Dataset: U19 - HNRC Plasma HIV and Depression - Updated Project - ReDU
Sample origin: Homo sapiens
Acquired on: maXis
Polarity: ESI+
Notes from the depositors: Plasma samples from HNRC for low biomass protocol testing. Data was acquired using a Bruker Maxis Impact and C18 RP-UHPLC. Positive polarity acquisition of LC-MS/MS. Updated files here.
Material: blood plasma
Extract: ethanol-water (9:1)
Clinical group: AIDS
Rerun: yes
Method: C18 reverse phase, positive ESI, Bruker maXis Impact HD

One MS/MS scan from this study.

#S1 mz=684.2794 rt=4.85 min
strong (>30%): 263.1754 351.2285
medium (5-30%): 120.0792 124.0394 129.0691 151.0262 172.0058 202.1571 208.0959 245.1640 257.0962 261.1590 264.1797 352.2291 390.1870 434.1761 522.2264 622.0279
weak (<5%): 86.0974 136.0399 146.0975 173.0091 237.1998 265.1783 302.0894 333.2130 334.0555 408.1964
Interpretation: Losses from the precursor: C6H10O5 to 522.2264. By mass alone: 129.0691 C10H9+, 124.0394 C6H6NO2+. Formula: undetermined. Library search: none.
